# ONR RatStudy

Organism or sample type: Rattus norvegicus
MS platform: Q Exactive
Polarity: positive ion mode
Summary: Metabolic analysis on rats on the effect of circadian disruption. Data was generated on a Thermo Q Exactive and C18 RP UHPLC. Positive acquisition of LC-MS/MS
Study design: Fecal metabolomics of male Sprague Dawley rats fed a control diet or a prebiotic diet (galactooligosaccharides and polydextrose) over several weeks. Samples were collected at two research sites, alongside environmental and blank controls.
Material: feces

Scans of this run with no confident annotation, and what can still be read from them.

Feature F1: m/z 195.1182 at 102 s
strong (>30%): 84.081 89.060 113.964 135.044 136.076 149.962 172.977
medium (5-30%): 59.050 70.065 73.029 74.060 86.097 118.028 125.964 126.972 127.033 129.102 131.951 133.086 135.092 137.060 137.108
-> By mass alone: 89.060 C4H9O2+, 86.097 C5H12N+, 74.060 C3H8NO+, 59.050 C3H7O+. Commonly read as 89.060 (polyethylene glycol unit), 86.097 (leucine or isoleucine immonium), though other structures fit.

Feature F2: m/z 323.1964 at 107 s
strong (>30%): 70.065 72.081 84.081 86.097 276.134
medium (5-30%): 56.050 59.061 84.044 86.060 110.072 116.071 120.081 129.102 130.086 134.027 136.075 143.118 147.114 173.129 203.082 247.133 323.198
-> Tentative composition C17H27N2O4+.
Fragment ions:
- 56.050 C3H6N+
- 59.061 C2H7N2+
- 70.065 C4H8N+
- 72.081 C4H10N+
- 84.044 C4H6NO+
- 84.081 C5H10N+
- 86.060 C4H8NO+
- 86.097 C5H12N+
- 116.071 C5H10NO2+
- 120.081 C8H10N+
- 129.102 C6H13N2O+
- 130.086 C6H12NO2+
- 136.075 C8H10NO+
- 143.118 C7H15N2O+
- 147.114 C6H15N2O2+
- 173.129 C8H17N2O2+
- 247.133 C15H19O3+
- 276.134 C16H20O4+•
- 323.198 precursor

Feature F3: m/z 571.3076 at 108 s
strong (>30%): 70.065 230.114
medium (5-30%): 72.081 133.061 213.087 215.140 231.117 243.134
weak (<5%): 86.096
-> By mass alone: 72.081 C4H10N+, 70.065 C4H8N+. Commonly read as 70.065 (proline immonium), though other structures fit.

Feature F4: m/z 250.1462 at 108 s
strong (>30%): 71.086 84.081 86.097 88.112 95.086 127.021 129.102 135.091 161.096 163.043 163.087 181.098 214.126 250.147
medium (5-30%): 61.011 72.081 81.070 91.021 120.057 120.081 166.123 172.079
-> Neutral losses: 2 H2O to 214.126. By mass alone: 88.112 C5H14N+, 86.097 C5H12N+, 84.081 C5H10N+, 72.081 C4H10N+, 71.086 C5H11+. Commonly read as 86.097 (leucine or isoleucine immonium), 84.081 (lysine or pipecolate immonium), though other structures fit.

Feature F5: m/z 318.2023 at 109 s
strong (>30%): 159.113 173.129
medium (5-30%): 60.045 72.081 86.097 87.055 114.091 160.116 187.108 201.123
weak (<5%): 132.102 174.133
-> [M+H]+ of C14H27N3O5; a weak lead is Ser-Val-Leu, CC(C)CC(NC(=O)C(NC(=O)C(N)CO)C(C)C)C(=O)O or something close to it. Likely class: Carboxylic acids and derivatives.
Fragment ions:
- 60.045 C2H6NO+
- 72.081 C4H10N+
- 86.097 C5H12N+
- 87.055 C3H7N2O+
- 114.091 C6H12NO+
- 132.102 C6H14NO2+
- 159.113 C7H15N2O2+
- 173.129 C8H17N2O2+
- 187.108 C8H15N2O3+
- 201.123 C9H17N2O3+
Structure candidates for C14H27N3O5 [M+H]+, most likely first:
- Ser-Val-Ile, CCC(C)C(NC(=O)C(NC(=O)C(N)CO)C(C)C)C(=O)O (0.20)
- Ser-Val-Leu, CC(C)CC(NC(=O)C(NC(=O)C(N)CO)C(C)C)C(=O)O (0.15)
- Ser-Leu-Val, CC(C)CC(NC(=O)C(N)CO)C(=O)NC(C(=O)O)C(C)C (0.07)
- other (0.58)

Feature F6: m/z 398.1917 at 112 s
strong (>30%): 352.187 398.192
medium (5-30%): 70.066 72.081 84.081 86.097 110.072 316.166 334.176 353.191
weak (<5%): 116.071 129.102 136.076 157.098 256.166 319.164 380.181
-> Tentative composition C18H28N3O7+.
Fragment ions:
- 70.066 C4H8N+
- 72.081 C4H10N+
- 84.081 C5H10N+
- 86.097 C5H12N+
- 110.072 C5H8N3+
- 116.071 C5H10NO2+
- 129.102 C6H13N2O+
- 136.076 C8H10NO+
- 157.098 C7H13N2O2+
- 256.166 C12H22N3O3+
- 316.166 C17H22N3O3+
- 334.176 C17H24N3O4+
- 352.187 C17H26N3O5+
- 380.181 C18H26N3O6+
- 398.192 precursor

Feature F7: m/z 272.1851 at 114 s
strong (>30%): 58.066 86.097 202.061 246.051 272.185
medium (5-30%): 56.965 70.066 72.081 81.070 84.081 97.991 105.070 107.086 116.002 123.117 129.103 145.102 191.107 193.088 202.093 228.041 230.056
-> Ion C14H26NO4+, likely [M+H]+ of C14H25NO4; structure open.

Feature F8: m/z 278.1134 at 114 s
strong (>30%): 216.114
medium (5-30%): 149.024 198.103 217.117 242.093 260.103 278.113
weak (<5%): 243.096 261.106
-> Ion C13H16N3O4+, likely [M+H]+ of C13H15N3O4; structure open.
Fragment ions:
- 149.024 C8H5O3+
- 198.103 C12H12N3+
- 216.114 C12H14N3O+
- 242.093 C13H12N3O2+
- 260.103 C13H14N3O3+
- 278.113 precursor

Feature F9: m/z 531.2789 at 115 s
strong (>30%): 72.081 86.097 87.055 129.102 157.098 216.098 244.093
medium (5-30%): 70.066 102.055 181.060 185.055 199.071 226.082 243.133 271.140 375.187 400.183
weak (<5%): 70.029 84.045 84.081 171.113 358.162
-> By mass alone: 102.055 C4H8NO2+, 87.055 C3H7N2O+, 86.097 C5H12N+, 72.081 C4H10N+, 70.066 C4H8N+. Commonly read as 86.097 (leucine or isoleucine immonium), 70.066 (proline immonium), though other structures fit.

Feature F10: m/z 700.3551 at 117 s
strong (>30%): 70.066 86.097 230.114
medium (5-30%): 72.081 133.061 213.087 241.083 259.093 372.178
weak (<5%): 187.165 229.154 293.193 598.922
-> [M+H]+ of C30H49N7O12; a weak lead is CCC(C)C(NC(=O)C(CCC(=O)O)NC(=O)C(N)CCC(=O)O)C(=O)NC(C(=O)N1CCCC1C(=O)NC(CC(N)=O)C(=O)O)C(C)C or something close to it.
Fragment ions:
- 70.066 C4H8N+
- 72.081 C4H10N+
- 86.097 C5H12N+
- 133.061 C4H9N2O3+
Structure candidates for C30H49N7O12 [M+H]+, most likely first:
- CCC(C)C(NC(=O)C(CCC(=O)O)NC(=O)C(N)CCC(=O)O)C(=O)NC(C(=O)N1CCCC1C(=O)NC(CC(N)=O)C(=O)O)C(C)C (0.31)
- other (0.69)

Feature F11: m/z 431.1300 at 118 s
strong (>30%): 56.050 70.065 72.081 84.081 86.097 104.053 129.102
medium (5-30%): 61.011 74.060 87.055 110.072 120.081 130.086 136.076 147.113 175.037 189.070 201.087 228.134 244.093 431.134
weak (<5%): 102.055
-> By mass alone: 120.081 C8H10N+, 87.055 C3H7N2O+, 86.097 C5H12N+, 84.081 C5H10N+, 74.060 C3H8NO+, 72.081 C4H10N+, 70.065 C4H8N+, 56.050 C3H6N+. Commonly read as 86.097 (leucine or isoleucine immonium), 84.081 (lysine or pipecolate immonium), 70.065 (proline immonium), though other structures fit.

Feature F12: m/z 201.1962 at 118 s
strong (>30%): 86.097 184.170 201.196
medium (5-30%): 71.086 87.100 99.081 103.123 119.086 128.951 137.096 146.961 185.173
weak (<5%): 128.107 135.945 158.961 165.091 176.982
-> [M+H]+ of C11H24N2O; a weak lead is N-(5-aminopentyl)hexanamide, CCCCCC(=O)NCCCCCN or something close to it. This structure is predicted, not taken from a compound database. Likely class: Carboximidic acids and derivatives.
Fragment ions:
- 71.086 C5H11+
- 86.097 C5H12N+
- 99.081 C6H11O+
- 103.123 C5H15N2+
- 128.107 C7H14NO+
- 184.170 C11H22NO+
- 201.196 precursor
Structure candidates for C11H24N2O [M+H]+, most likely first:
- N-(5-aminopentyl)hexanamide, CCCCCC(=O)NCCCCCN (in silico) (0.54)
- other (0.46)

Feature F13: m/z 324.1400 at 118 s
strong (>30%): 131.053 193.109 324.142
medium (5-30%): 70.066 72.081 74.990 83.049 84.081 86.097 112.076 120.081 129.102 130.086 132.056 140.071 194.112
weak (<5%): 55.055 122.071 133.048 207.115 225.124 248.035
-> Tentative composition C14H23NNaO6+. This ion alone may not settle the call.
Fragment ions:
- 55.055 C4H7+
- 70.066 C4H8N+
- 72.081 C4H10N+
- 83.049 C5H7O+
- 84.081 C5H10N+
- 86.097 C5H12N+
- 112.076 C6H10NO+
- 120.081 C8H10N+
- 130.086 C6H12NO2+
- 140.071 C7H10NO2+
- 193.109 C8H17O5+
- 324.142 precursor

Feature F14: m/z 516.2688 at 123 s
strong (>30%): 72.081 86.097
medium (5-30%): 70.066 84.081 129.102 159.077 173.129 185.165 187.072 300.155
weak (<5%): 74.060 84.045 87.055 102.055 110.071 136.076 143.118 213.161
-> By mass alone: 86.097 C5H12N+, 84.081 C5H10N+, 72.081 C4H10N+, 70.066 C4H8N+. Commonly read as 86.097 (leucine or isoleucine immonium), 70.066 (proline immonium), though other structures fit.

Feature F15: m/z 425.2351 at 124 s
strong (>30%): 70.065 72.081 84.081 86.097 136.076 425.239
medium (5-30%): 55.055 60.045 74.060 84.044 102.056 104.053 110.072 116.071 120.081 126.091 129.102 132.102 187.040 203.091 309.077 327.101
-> Tentative composition C18H34N4NaO6+.
Fragment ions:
- 55.055 C4H7+
- 60.045 C2H6NO+
- 70.065 C4H8N+
- 72.081 C4H10N+
- 74.060 C3H8NO+
- 84.044 C4H6NO+
- 84.081 C5H10N+
- 86.097 C5H12N+
- 102.056 C4H8NO2+
- 110.072 C5H8N3+
- 116.071 C5H10NO2+
- 120.081 C8H10N+
- 126.091 C7H12NO+
- 129.102 C6H13N2O+
- 132.102 C6H14NO2+
- 136.076 C8H10NO+
- 187.040 C11H7O3+
- 425.239 precursor

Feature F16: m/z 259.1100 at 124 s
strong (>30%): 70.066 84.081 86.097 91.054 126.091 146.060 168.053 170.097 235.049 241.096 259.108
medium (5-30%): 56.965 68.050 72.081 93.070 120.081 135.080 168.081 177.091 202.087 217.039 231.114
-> Candidate ion formulas, none certain: C11H19N2O3S+ 0.14. By mass alone: 170.097 C12H12N+, 120.081 C8H10N+, 93.070 C7H9+, 91.054 C7H7+, 86.097 C5H12N+, 84.081 C5H10N+, 72.081 C4H10N+, 70.066 C4H8N+, 68.050 C4H6N+. Commonly read as 120.081 (phenylalanine immonium), 91.054 (benzyl or tropylium), 86.097 (leucine or isoleucine immonium), though other structures fit.

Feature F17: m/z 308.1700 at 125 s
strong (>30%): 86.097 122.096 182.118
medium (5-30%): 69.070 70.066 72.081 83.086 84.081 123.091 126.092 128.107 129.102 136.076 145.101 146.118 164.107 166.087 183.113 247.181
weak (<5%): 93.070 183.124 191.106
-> Tentative composition C13H26NO7+. The call may need more than this one scan.
Fragment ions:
- 69.070 C5H9+
- 83.086 C6H11+
- 93.070 C7H9+
- 145.101 C11H13+
- 164.107 C10H14NO+
- 166.087 C9H12NO2+
- 182.118 C10H16NO2+
- 191.106 C12H15O2+

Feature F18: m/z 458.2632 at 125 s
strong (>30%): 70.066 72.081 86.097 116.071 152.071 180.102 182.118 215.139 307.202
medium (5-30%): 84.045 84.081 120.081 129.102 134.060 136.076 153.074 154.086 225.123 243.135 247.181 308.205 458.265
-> Tentative composition C25H36N3O5+.
Fragment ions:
- 70.066 C4H8N+
- 72.081 C4H10N+
- 84.045 C4H6NO+
- 84.081 C5H10N+
- 86.097 C5H12N+
- 116.071 C5H10NO2+
- 120.081 C8H10N+
- 129.102 C6H13N2O+
- 134.060 C8H8NO+
- 136.076 C8H10NO+
- 152.071 C8H10NO2+
- 154.086 C8H12NO2+
- 180.102 C10H14NO2+
- 182.118 C10H16NO2+
- 215.139 C10H19N2O3+
- 225.123 C11H17N2O3+
- 243.135 C11H19N2O4+
- 247.181 C15H23N2O+
- 307.202 C17H27N2O3+
- 458.265 precursor

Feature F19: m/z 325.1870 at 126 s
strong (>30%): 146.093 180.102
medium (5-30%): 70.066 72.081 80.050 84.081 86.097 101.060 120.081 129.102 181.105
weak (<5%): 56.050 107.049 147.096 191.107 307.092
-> Candidate ion formulas, none certain: C15H25N4O4+ 0.19. By mass alone: 120.081 C8H10N+, 86.097 C5H12N+, 84.081 C5H10N+, 80.050 C5H6N+, 72.081 C4H10N+, 70.066 C4H8N+.

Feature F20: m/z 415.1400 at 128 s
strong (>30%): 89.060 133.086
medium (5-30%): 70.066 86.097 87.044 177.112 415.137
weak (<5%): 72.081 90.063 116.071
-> By mass alone: 89.060 C4H9O2+, 87.044 C4H7O2+, 86.097 C5H12N+, 70.066 C4H8N+. Commonly read as 89.060 (polyethylene glycol unit), though other structures fit.

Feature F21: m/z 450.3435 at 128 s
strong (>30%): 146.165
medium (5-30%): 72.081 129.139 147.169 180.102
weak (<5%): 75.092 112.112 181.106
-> Candidate ion formulas, none certain: C24H44N5O3+ 0.16. By mass alone: 146.165 C7H20N3+, 129.139 C7H17N2+, 72.081 C4H10N+.

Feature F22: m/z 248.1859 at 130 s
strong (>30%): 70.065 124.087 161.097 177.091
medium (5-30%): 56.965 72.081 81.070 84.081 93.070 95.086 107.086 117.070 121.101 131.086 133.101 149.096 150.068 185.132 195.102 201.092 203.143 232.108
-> Tentative composition C12H26NO4+. The call may need more than this one scan.
